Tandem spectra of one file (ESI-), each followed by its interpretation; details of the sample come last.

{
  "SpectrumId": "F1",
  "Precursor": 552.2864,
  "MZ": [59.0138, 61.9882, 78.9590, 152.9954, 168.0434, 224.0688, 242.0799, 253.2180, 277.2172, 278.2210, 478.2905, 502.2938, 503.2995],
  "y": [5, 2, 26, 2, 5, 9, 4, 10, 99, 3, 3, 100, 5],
  "assignment": ["C2H3O2-", "", "", "", "", "C7H15NO5P-", "", "C16H29O2-", "C18H29O2-", "", "", "", ""]
}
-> A weak lead: LPC 18:3, C26H48NO7P, [M+Cl]-. CE 27.5.

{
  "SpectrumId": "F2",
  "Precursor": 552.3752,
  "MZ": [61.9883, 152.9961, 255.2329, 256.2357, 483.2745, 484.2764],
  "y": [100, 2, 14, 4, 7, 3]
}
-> Formula candidates: C27H54NO10- 0.75. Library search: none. CE 27.5.

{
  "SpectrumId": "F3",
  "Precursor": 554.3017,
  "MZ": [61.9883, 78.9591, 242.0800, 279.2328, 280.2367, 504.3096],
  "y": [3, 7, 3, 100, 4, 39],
  "assignment": ["", "", "", "C18H31O2-", "", ""]
}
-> Probably LPC 18:2, C26H50NO7P, as [M+Cl]-. CE 27.5.

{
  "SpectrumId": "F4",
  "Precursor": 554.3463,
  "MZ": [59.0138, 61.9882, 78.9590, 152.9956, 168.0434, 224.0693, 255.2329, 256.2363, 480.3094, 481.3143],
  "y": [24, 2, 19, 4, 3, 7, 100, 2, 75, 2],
  "assignment": ["C2H3O2-", "", "O3P-", "", "", "C7H15NO5P-", "C16H31O2-", "", "C23H47NO7P- loss of C3H6O2", ""]
}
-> Probably LPC 16:0, C24H50NO7P, as [M+CH3COO]-. CE 27.5.

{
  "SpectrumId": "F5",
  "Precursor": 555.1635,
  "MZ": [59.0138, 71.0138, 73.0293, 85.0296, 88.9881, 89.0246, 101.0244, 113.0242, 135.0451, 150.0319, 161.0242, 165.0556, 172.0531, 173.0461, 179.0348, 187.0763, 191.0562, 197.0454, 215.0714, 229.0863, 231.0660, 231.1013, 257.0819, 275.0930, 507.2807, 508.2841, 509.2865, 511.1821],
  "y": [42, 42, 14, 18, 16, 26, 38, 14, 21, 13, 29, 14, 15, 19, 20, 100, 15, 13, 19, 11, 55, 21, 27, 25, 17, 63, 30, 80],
  "assignment": ["C2H3O2-", "C3H3O2-", "C3H5O2-", "C4H5O2-", "C2HO4-", "C3H5O3-", "C4H5O3-", "C5H5O3-", "C8H7O2-", "C8H6O3-•", "C9H5O3-", "C9H9O3-", "C11H8O2-•", "C7H9O5-", "C9H7O4-", "C12H11O2-", "C7H11O6-", "C9H9O5-", "C13H11O3-", "", "C13H11O4-", "", "C15H13O4-", "C15H15O5-", "", "", "", ""]
}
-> Ion formula probably C26H32ClO11-. CE 27.5.
Chance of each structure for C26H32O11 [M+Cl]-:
  CC12CC(c3ccoc3)OC(=O)C1CCC1(C)C2C2C=CC1(OC1OC(CO)C(O)C(O)C1O)C(=O)O2 (18%)
  CC12CC(c3ccoc3)OC(=O)C1CC(OC1OC(CO)C(O)C(O)C1O)C13COC(=O)C1=CCCC23 (8%)
  none of these (74%)

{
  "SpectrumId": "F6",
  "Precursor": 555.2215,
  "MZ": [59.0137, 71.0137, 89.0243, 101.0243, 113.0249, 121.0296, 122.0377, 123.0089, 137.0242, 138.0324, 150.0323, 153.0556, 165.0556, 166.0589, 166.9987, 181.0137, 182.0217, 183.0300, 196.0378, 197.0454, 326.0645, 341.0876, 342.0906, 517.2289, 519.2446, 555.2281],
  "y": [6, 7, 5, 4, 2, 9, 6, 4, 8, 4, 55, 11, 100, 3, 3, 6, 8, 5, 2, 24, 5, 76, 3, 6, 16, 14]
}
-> Neutral losses: HCl to 519.2446. By mass alone: 153.0556 C8H9O3-, 137.0242 C7H5O3-, 89.0243 C3H5O3-, 71.0137 C3H3O2-, 59.0137 C2H3O2-. No confident formula. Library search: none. CE 27.5.

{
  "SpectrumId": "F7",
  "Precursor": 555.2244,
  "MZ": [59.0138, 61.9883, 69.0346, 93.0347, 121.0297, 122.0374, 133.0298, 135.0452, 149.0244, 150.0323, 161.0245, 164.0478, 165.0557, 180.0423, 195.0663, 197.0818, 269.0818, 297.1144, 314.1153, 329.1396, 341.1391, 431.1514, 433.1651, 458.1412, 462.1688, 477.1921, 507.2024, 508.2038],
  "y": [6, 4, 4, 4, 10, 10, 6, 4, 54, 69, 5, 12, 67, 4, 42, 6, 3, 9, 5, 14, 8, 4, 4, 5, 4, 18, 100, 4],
  "assignment": ["C2H3O2-", "", "", "", "C7H5O2-", "", "C8H5O2-", "C8H7O2-", "C8H5O3-", "C8H6O3-•", "C9H5O3-", "C9H8O3-•", "C9H9O3-", "", "C10H11O4-", "C10H13O4-", "", "C18H17O4-", "", "C19H21O5-", "C20H21O5-", "", "", "", "", "C28H29O7- loss of C2H6O3", "C29H31O8- loss of CH4O2", ""]
}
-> Tentatively COc1cc(C(O)C(CO)Oc2ccc(C3Oc4c(OC)cc(CCCO)cc4C3CO)cc2OC)ccc1O or a related isomer (C30H36O10, [M-H]-). CE 27.5.
Chance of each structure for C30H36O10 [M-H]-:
  COc1cc(C(O)C(CO)Oc2ccc(C3Oc4c(OC)cc(CCCO)cc4C3CO)cc2OC)ccc1O (33%)
  COc1cc(CC2COC(c3ccc(OC(CO)C(O)c4ccc(O)c(OC)c4)c(OC)c3)C2CO)ccc1O (9%)
  COc1cc(C(O)C(CO)Oc2ccc(C3c4cc(O)c(OC)cc4CC(CO)C3CO)cc2OC)ccc1O (4%)
  none of these (54%)

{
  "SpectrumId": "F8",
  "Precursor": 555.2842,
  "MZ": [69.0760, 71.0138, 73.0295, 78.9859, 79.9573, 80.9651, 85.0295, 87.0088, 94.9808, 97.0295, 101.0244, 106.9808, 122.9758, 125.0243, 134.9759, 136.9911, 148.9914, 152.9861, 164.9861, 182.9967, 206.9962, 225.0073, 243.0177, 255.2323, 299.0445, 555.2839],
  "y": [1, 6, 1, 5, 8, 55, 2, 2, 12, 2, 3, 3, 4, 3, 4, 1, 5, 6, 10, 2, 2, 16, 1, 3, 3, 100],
  "assignment": ["", "C3H3O2-", "", "CH3O2S-", "", "HO3S-", "C4H5O2-", "", "CH3O3S-", "", "C4H5O3-", "C2H3O3S-", "C2H3O4S-", "C6H5O3-", "C3H3O4S-", "", "C4H5O4S-", "C3H5O5S-", "C4H5O5S-", "", "", "C6H9O7S-", "", "", "C9H15O9S-", "precursor"]
}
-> A weak lead: SQMG 16:0, C25H48O11S, [M-H]-. CE 27.5.

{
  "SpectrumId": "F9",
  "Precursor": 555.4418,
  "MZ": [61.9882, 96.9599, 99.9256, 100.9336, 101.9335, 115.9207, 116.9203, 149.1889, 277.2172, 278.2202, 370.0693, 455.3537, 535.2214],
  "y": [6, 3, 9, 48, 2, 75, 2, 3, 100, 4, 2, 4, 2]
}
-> Ion formula C36H59O4-; adduct and structure open. CE 27.5.

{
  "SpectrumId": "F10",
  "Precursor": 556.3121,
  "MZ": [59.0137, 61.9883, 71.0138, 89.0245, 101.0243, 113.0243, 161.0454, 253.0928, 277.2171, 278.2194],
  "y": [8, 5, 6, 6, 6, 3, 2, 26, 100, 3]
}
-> Formula candidates: C28H46NO10- 0.83. If C28H46NO10-: fragment formulas: 277.2171 C18H29O2-, 253.0928 C9H17O8-, 101.0243 C4H5O3-, 89.0245 C3H5O3-, 71.0138 C3H3O2-, 59.0137 C2H3O2-. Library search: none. CE 27.5.

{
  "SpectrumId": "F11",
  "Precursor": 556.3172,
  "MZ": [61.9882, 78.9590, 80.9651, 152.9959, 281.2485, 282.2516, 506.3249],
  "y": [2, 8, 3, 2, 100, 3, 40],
  "assignment": ["", "", "", "", "C18H33O2-", "", ""]
}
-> A weak lead: LPC 18:1, C26H52NO7P, [M+Cl]-. CE 27.5.

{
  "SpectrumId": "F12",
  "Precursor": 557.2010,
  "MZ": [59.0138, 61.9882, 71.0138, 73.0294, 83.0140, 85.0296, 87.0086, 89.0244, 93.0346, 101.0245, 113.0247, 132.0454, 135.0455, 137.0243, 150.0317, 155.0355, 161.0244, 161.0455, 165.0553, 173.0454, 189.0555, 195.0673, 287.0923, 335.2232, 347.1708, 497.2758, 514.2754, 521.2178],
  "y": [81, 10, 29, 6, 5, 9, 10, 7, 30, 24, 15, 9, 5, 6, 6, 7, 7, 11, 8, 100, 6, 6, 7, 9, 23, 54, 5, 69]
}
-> By mass alone: 155.0355 C7H7O4-, 150.0317 C6H4N3O2-, 137.0243 C7H5O3-, 132.0454 C8H6NO-, 113.0247 C5H5O3-, 101.0245 C4H5O3-, 93.0346 C6H5O-, 89.0244 C3H5O3-, 87.0086 C3H3O3-, 85.0296 C4H5O2-, 73.0294 C3H5O2-, 71.0138 C3H3O2-, 59.0138 C2H3O2-. No confident formula. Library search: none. CE 27.5.

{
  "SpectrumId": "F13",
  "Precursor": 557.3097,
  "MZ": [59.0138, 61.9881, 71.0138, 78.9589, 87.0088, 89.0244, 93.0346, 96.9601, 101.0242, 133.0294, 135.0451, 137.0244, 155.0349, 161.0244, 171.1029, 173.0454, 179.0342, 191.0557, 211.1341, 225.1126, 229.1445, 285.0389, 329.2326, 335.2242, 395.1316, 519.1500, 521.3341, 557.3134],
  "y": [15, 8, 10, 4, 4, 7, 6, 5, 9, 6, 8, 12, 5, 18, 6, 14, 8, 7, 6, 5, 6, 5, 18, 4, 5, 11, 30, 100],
  "assignment": ["C2H3O2-", "", "C3H3O2-", "CClO2-", "C3H3O3-", "C3H5O3-", "C6H5O-", "", "C4H5O3-", "C8H5O2-", "C8H7O2-", "C7H5O3-", "C7H7O4-", "C9H5O3-", "C9H15O3-", "C7H9O5-", "", "C7H11O6-", "C12H19O3-", "", "C12H21O4-", "C9H14ClO8-", "", "", "", "", "C26H49O10- loss of HCl", "precursor"]
}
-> Ion formula probably C26H50ClO10-. CE 27.5.

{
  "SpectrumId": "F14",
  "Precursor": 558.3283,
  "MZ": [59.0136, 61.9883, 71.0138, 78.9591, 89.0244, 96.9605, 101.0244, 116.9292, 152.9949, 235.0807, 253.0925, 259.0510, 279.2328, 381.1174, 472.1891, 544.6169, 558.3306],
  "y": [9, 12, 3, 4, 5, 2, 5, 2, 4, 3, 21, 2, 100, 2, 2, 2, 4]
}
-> By mass alone: 101.0244 C4H5O3-, 59.0136 C2H3O2-. No confident formula. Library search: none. CE 27.5.

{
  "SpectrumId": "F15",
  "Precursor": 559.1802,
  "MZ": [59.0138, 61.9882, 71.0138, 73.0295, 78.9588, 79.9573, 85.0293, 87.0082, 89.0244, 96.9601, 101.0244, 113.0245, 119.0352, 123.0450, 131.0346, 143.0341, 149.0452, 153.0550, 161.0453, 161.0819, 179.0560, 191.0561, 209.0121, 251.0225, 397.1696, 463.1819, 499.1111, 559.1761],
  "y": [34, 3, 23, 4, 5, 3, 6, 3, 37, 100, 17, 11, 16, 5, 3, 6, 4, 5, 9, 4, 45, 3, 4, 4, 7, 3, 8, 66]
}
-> By mass alone: 119.0352 C4H7O4-, 113.0245 C5H5O3-, 101.0244 C4H5O3-, 89.0244 C3H5O3-, 85.0293 C4H5O2-, 71.0138 C3H3O2-, 59.0138 C2H3O2-. No confident formula. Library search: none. CE 27.5.

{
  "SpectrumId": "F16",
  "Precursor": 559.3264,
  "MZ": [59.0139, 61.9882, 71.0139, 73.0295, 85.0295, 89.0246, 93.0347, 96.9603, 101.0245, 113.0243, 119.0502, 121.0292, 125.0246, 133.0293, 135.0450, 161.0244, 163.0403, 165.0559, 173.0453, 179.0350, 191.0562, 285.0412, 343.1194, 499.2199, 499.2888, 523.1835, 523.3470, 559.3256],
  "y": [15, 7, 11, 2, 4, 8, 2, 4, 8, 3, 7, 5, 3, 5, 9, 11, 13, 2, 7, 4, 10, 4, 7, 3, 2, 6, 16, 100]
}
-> By mass alone: 125.0246 C6H5O3-, 119.0502 C8H7O-, 113.0243 C5H5O3-, 101.0245 C4H5O3-, 93.0347 C6H5O-, 89.0246 C3H5O3-, 85.0295 C4H5O2-, 73.0295 C3H5O2-, 71.0139 C3H3O2-, 59.0139 C2H3O2-. No confident formula. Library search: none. CE 27.5.

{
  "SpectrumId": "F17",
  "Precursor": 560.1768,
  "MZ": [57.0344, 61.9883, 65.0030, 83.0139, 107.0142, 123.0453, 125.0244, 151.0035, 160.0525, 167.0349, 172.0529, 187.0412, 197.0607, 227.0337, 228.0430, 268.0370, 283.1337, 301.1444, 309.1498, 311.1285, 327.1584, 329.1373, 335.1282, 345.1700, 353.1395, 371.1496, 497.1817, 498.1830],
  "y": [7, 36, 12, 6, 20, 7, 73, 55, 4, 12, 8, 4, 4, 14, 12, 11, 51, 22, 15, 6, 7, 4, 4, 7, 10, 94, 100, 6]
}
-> By mass alone: 125.0244 C6H5O3-, 123.0453 C7H7O2-, 83.0139 C4H3O2-, 57.0344 C3H5O-. Formula candidates: C27H35BrN3O5- 0.08. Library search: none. CE 27.5.

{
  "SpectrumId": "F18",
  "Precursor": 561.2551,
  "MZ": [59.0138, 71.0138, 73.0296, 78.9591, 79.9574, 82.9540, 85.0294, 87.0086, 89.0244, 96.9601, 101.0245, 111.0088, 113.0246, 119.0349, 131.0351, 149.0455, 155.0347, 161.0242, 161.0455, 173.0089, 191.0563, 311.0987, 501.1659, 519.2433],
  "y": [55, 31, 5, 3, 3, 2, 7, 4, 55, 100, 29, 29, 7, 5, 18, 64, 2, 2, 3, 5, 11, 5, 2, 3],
  "assignment": ["C2H3O2-", "C3H3O2-", "C3H5O2-", "", "", "", "C4H5O2-", "C3H3O3-", "C3H5O3-", "", "C4H5O3-", "C5H3O3-", "C5H5O3-", "C4H7O4-", "C5H7O4-", "C5H9O5-", "", "", "", "C6H5O6-", "C7H11O6-", "C11H19O10-", "", ""]
}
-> Ion formula C26H41O13-; adduct and structure open. CE 27.5.

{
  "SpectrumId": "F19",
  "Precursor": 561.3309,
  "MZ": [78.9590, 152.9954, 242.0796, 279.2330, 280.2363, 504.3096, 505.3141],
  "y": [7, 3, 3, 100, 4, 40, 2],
  "assignment": ["O3P-", "", "", "C18H31O2-", "", "C25H47NO7P- loss of C2H3NO", ""]
}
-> Ion formula probably C27H50N2O8P-. CE 27.5.
Chance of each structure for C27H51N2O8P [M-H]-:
  CCCCCC=CCC=CCCCCCCCC(=O)OCC(COP(=O)(O)OCCN(C)C)OC(=O)NC (in silico) (13%)
  none of these (87%)
